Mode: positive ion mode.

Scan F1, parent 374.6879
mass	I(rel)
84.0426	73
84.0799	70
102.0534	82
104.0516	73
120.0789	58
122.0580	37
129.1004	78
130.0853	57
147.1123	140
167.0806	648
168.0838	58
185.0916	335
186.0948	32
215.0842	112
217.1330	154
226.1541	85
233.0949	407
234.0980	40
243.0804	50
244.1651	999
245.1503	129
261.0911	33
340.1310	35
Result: Fragments with one fitting formula: 102.0534 C4H8NO2+, 84.0799 C5H10N+. No formula scored well. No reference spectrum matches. It comes off at 145 s.

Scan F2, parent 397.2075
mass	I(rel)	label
83.0599	50	C4H7N2+
84.0793	136	C5H10N+
86.0016	65
86.0937	165
120.0754	73	C3H10N3O2+
127.0865	57	C6H11N2O+
139.0858	78	C7H11N2O+
141.0669	55
143.1162	89
169.0560	70
170.0693	55
170.1375	50
171.0740	66
183.1497	182	C10H19N2O+
215.1431	59	C15H19O+ (C3H10N4O5 lost)
225.1693	53	C11H21N4O+ (C7H8O5 lost)
226.0743	52
229.1545	999	C11H21N2O3+ (C7H8N2O3 lost)
238.1067	95	C12H16NO4+ (C6H13N3O2 lost)
241.0968	81
250.1584	61
266.1121	574	C12H16N3O4+ (C6H13NO2 lost)
284.1994	100
305.6956	52
329.1862	66
351.2001	565	C17H27N4O4+ (CH2O2 lost)
352.2081	91
397.2111	161	precursor
Result: Likely formula C18H28N4O6 ([M+H]+, ion C18H29N4O6+). (p = 0.77). It comes off at 146 s.

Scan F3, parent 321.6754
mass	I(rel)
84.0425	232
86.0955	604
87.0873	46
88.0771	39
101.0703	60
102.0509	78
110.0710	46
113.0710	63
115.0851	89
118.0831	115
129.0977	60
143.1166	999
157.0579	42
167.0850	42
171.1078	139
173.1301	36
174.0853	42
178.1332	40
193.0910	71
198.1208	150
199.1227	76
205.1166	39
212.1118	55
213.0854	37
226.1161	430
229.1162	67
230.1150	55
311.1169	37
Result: Fragments with one fitting formula: 115.0851 C5H11N2O+, 113.0710 C5H9N2O+, 101.0703 C4H9N2O+, 86.0955 C5H12N+. No formula scored well. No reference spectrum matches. It comes off at 146 s.

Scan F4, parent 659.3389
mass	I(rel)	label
86.0951	43	C5H12N+
120.0782	64
129.1003	35
136.0766	39
141.1001	35
143.1187	32
171.0738	43
171.1118	98	C8H15N2O2+
217.1328	210	C13H17N2O+
218.1326	47
245.1130	999
246.1171	152
247.1171	32
268.1633	68
341.1816	44
387.2372	86
388.2375	37
392.1801	60	C19H26N3O6+
415.2347	201
416.2350	47
489.2330	655	C24H33N4O7+ (C8H14N2O2 lost)
490.2361	179
491.2388	64
512.2872	30
560.2654	49
561.2744	30
659.3374	338	precursor
Result: Likely CC(NC(=O)C(N)C(C)C)C(=O)N1CCCC1C(=O)NC(Cc1ccccc1)C(=O)N1CCCC1C(=O)NC(CCC(=O)O)C(=O)O or a close isomer (C32H46N6O9, [M+H]+). Class: Carboxylic acids and derivatives. (p = 0.78). It comes off at 153 s.
Possible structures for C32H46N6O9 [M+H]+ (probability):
CC(NC(=O)C(N)C(C)C)C(=O)N1CCCC1C(=O)NC(Cc1ccccc1)C(=O)N1CCCC1C(=O)NC(CCC(=O)O)C(=O)O, p=78%
other, p=22%

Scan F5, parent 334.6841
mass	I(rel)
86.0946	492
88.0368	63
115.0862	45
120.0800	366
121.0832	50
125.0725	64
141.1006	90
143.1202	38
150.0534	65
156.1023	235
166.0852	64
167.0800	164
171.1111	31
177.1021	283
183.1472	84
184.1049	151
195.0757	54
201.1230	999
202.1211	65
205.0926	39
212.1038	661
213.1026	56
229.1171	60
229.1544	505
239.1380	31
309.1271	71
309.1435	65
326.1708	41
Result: Fragments with one fitting formula: 120.0800 C8H10N+. No formula scored well. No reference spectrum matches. It comes off at 154 s.

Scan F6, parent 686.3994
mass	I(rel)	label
101.0710	44	C4H9N2O+
110.0707	66	C5H8N3+
120.0784	71
127.0855	114	C6H11N2O+
129.1029	74	C6H13N2O+
155.0819	133	C7H11N2O2+
157.1058	45
169.1108	153
183.1492	55	C10H19N2O+
197.1042	83
198.1033	38
217.1314	43
229.1531	137	C11H21N2O3+
234.1126	38	C13H16NO3+
302.1751	49
323.1706	39
345.1619	41
413.2288	107
428.2143	96
459.2437	63	C21H31N8O4+
556.2701	51	C26H36N8O6+•
573.3112	80	C27H41N8O6+ (C6H11NO lost)
669.3701	61	C33H49N8O7+ (NH3 lost)
670.3828	42	C33H50N8O7+•
682.8529	38
683.3494	49
684.3921	71
686.4001	999	precursor
Result: Tentative composition C33H52N9O7+. (p = 0.57). It comes off at 155 s.
Possible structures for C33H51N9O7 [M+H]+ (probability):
CCC(C)C(NC(=O)C1CCCN1C(=O)C(Cc1ccccc1)NC(=O)C1CCCN1C(=O)CNC(=O)C(N)CCCNC(=N)N)C(=O)O, p=20%
CC(C)C(NC(=O)C(Cc1ccccc1)NC(=O)C(NC(=O)C(CCCCN)NC(=O)C(Cc1cnc[nH]1)NC(=O)CN)C(C)C)C(=O)O, p=4%
other, p=76%

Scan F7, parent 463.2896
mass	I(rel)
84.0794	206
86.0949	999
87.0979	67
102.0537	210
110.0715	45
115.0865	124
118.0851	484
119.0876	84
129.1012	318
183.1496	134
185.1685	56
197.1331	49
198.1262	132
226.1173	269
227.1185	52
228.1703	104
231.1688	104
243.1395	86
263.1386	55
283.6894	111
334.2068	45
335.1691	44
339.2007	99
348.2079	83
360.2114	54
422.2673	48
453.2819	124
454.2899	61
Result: Fragments with one fitting formula: 118.0851 C5H12NO2+, 115.0865 C5H11N2O+, 102.0537 C4H8NO2+, 84.0794 C5H10N+. No formula scored well. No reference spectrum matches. It comes off at 155 s.

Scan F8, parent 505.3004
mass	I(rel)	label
86.0942	108
115.0866	37
136.0740	233
198.1221	53	C9H16N3O2+
213.0837	39
226.1182	116	C10H16N3O3+
229.1535	999	C11H21N2O3+
230.1131	381	C9H16N3O4+
230.1544	118
231.1156	55
249.1599	87	C14H21N2O2+
277.1555	42	C15H21N2O3+
325.1896	37
339.2039	43
468.2521	34
Result: Likely formula C26H40N4O6 ([M+H]+, ion C26H41N4O6+). (p = 0.88). It comes off at 157 s.

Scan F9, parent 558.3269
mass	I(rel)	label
199.1443	30
263.1376	155	C14H19N2O3+
360.1904	999	C19H26N3O4+ (C10H18N2O2 lost)
361.1935	190
Result: Likely CC(C)C(N)C(=O)NC(C(=O)N1CCCC1C(=O)N1CCCC1C(=O)NC(Cc1ccccc1)C(=O)O)C(C)C or a close isomer (C29H43N5O6, [M+H]+). Class: Polypeptides. (p = 0.78). It comes off at 158 s.
Possible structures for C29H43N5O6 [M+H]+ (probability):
CC(C)C(N)C(=O)NC(C(=O)N1CCCC1C(=O)N1CCCC1C(=O)NC(Cc1ccccc1)C(=O)O)C(C)C, p=78%
other, p=22%

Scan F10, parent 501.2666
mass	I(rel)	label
86.0953	261	C5H12N+
116.0654	71
127.0877	153
136.0745	798	C8H10NO+
155.0811	346	C7H11N2O2+
169.1348	364
181.0963	282	C9H13N2O2+
185.1646	97	C10H21N2O+
197.1252	212	C5H17N4O4+
198.1269	100
199.1163	82
202.0854	83	C12H12NO2+
213.0865	123
215.1375	999	C10H19N2O3+
216.1408	229
226.1167	292
229.1523	392
230.1115	736
231.1177	97
254.1512	75
272.1591	538	C12H22N3O4+
292.1270	253
310.1988	117
326.1652	73	C10H24N5O7+ (C11H13NO lost)
339.1974	135	C11H27N6O6+ (C10H10O2 lost)
367.2365	81
385.2428	129	C18H33N4O5+ (C3H4N2O3 lost)
421.1741	176
Result: Tentative composition C21H37N6O8+. This spectrum alone may not be enough to confirm it. (p = 0.55). It comes off at 158 s.

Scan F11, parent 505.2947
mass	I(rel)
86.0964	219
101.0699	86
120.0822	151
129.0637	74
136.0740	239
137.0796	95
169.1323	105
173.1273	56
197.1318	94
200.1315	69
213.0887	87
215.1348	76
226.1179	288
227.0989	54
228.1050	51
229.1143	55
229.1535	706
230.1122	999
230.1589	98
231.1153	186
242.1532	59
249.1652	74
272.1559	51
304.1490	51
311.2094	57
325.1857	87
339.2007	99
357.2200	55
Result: Fragments with one fitting formula: 101.0699 C4H9N2O+, 86.0964 C5H12N+. No formula scored well. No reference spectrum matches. It comes off at 158 s.

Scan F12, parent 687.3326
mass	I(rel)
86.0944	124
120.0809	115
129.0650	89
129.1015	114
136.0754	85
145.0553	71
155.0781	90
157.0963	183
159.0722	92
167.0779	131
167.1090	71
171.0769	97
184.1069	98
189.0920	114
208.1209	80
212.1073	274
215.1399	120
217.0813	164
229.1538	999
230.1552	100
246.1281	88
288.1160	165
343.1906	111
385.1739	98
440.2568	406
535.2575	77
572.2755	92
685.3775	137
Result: Fragments with one fitting formula: 129.0650 C5H9N2O2+, 120.0809 C8H10N+. No formula scored well. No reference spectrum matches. It comes off at 164 s.

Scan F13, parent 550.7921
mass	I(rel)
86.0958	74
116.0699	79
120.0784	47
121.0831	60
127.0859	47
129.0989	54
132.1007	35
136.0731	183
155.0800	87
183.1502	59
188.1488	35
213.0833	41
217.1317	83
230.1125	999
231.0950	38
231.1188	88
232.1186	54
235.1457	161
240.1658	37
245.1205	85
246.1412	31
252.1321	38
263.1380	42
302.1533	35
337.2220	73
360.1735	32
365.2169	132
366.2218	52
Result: Fragments with one fitting formula: 116.0699 C5H10NO2+, 86.0958 C5H12N+. No formula scored well. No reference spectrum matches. It comes off at 165 s.

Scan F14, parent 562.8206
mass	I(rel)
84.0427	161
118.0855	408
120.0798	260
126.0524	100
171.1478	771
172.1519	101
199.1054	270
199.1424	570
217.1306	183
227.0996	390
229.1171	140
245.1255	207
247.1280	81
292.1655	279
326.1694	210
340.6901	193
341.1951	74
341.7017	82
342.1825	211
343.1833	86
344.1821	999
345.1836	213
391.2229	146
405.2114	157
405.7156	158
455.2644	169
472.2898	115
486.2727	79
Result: Fragments with one fitting formula: 118.0855 C5H12NO2+. No formula scored well. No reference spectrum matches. It comes off at 169 s.

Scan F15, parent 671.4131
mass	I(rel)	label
86.0964	49	C5H12N+
120.0790	148
195.1155	49	C15H15+
197.1261	45
217.1332	201	C13H17N2O+
245.1259	51
279.1711	107	C15H23N2O3+
344.1705	39
360.1823	68
376.2279	101	C25H30NO2+
473.2755	999	C25H37N4O5+ (C10H18N2O2 lost)
474.2766	326
475.2850	59
671.4100	116	precursor
Result: Tentatively CC(C)CC(NC(=O)C(Cc1ccccc1)NC(=O)C1CCCN1C(=O)C1CCCN1C(=O)C(NC(=O)C(N)C(C)C)C(C)C)C(=O)O or a related isomer (C35H54N6O7, [M+H]+). Class: Polypeptides. (p = 0.55). It comes off at 170 s.
Possible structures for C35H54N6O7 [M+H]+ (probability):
CC(C)CC(NC(=O)C(Cc1ccccc1)NC(=O)C1CCCN1C(=O)C1CCCN1C(=O)C(NC(=O)C(N)C(C)C)C(C)C)C(=O)O, p=55%
CCC(C)C(NC(=O)C(Cc1ccccc1)NC(=O)C1CCCN1C(=O)C1CCCN1C(=O)C(NC(=O)C(N)C(C)C)C(C)C)C(=O)O (in silico), p=5%
other, p=40%

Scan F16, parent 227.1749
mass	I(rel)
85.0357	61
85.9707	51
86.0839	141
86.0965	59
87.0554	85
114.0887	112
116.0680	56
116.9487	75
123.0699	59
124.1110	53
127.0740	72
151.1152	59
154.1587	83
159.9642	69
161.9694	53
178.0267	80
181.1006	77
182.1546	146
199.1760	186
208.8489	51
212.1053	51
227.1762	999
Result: Composition C12H23N2O2+; not identified further. A better scan would help confirm this. It comes off at 170 s.

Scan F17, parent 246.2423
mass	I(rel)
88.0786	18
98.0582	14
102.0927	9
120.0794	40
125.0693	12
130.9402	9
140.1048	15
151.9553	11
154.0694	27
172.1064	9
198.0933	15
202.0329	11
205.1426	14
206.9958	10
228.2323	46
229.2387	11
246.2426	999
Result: Likely formula C14H31NO2 ([M+H]+, ion C14H32NO2+). It comes off at 182 s.

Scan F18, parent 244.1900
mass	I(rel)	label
83.0834	61
97.0640	54	C6H9O+ (C7H17NO2 lost)
105.0657	51
120.0581	51
120.0763	41
129.1020	85
151.0102	51
154.0721	187
159.0310	64
162.0524	54
163.1478	100	C12H19+ (CH7NO3 lost)
180.1734	190	C12H22N+ (CH2O2 + H2O lost)
196.1548	56
198.1847	92	C12H24NO+ (CH2O2 lost)
199.1819	77
208.1829	90
209.1524	95	C13H21O2+ (H2O + NH3 lost)
214.9218	77
215.0123	74
215.0392	49
226.1805	999	C13H24NO2+ (H2O lost)
227.1823	125
228.1824	79
237.9956	51
241.0302	61
241.1272	108
Result: Likely formula C13H25NO3 ([M+H]+, ion C13H26NO3+). (p = 0.81). It comes off at 188 s.

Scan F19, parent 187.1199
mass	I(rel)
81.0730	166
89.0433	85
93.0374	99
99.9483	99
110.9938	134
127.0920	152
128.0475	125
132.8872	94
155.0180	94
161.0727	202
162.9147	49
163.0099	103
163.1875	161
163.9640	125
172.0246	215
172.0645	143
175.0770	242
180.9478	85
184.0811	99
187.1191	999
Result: Tentative composition C10H16N2Na+. Another ion of the same compound would help confirm this. Some main peaks are unassigned, so the spectrum may be mixed. It comes off at 196 s.

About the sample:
Study organism: Homo sapiens
Instrument: maXis
Study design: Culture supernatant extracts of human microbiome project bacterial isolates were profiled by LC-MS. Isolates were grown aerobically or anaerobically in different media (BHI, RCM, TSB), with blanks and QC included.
Run details: extract: SPE, 100% methanol elution; method: C18 reverse phase, positive ESI, maXis Impact HD; strain: Clostridium aldenense WAL-18727; medium: reinforced clostridial medium; material: culture supernatant; setting: anaerobic
Project: HMP cultures full set
Keywords: bacteria, cultures, gut
MassIVE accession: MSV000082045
